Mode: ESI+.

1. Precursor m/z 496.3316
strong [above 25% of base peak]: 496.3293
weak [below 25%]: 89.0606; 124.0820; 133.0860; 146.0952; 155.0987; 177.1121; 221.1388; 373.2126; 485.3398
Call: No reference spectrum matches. No confident formula. By mass alone: 133.0860 C6H13O3+. Observed at 7.5 min.

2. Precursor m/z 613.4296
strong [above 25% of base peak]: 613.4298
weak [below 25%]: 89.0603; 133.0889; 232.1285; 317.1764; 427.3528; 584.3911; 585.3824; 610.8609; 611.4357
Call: Best ion formula, uncertain: C32H62NaO9+. This scan alone may not settle the call. Observed at 7.5 min.

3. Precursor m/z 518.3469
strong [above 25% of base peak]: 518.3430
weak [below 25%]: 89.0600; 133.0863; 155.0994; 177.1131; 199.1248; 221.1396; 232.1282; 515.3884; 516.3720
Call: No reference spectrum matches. No confident formula. By mass alone: 133.0863 C6H13O3+, 89.0600 C4H9O2+. Observed at 7.5 min.

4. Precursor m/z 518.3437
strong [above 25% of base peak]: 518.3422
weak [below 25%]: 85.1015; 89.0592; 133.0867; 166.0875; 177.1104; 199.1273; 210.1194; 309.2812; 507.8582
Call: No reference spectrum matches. No confident formula. By mass alone: 133.0867 C6H13O3+, 89.0592 C4H9O2+, 85.1015 C6H13+. Observed at 7.5 min.

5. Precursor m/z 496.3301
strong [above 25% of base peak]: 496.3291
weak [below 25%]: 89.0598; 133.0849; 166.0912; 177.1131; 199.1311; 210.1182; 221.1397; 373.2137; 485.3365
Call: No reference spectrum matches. No confident formula. By mass alone: 89.0598 C4H9O2+. Observed at 7.5 min.

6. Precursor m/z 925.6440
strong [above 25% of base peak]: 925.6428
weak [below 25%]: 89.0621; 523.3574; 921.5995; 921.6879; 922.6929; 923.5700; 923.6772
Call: Best ion formula, uncertain: C46H94NaO16+. This ion alone may not settle the call. Observed at 7.6 min.

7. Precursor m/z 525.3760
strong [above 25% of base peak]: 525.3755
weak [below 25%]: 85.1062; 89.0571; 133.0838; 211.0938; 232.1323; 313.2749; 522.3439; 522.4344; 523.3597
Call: The ion is C28H54NaO7+. This scan alone may not settle the call. Observed at 7.5 min.

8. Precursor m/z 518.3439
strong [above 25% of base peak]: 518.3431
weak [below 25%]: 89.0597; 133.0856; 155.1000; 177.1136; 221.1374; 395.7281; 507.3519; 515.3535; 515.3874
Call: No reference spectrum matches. No confident formula. By mass alone: 89.0597 C4H9O2+. Observed at 7.5 min.

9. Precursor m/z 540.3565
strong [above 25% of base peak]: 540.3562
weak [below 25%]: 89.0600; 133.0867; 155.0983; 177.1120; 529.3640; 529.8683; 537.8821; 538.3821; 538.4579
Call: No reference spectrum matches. No confident formula. By mass alone: 133.0867 C6H13O3+, 89.0600 C4H9O2+. Observed at 7.5 min.

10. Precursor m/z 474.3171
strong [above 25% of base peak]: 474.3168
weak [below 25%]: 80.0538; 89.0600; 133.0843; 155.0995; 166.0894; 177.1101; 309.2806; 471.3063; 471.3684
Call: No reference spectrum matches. No confident formula. By mass alone: 89.0600 C4H9O2+. Observed at 7.6 min.

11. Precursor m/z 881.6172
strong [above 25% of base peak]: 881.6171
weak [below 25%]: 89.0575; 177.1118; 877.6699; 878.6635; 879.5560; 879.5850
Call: Best ion formula, uncertain: C44H90NaO15+. This ion alone may not settle the call. Observed at 7.6 min.

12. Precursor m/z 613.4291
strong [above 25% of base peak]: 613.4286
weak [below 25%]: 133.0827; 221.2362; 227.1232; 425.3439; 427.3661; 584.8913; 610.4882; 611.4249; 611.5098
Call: The ion is C32H62NaO9+. This scan alone may not settle the call. Observed at 7.5 min.

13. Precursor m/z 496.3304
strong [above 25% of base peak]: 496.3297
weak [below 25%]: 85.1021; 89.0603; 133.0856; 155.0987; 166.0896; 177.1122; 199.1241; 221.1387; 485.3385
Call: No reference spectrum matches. No confident formula. By mass alone: 89.0603 C4H9O2+. Observed at 7.5 min.

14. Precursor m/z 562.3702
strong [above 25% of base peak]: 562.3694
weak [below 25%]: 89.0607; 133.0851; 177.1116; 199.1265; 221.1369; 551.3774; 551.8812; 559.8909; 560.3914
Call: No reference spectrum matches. No confident formula. Observed at 7.5 min.

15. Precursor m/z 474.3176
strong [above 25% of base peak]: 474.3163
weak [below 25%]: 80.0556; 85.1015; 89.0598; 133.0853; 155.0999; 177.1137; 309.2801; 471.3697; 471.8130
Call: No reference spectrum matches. No confident formula. By mass alone: 89.0598 C4H9O2+, 85.1015 C6H13+. Observed at 7.5 min.
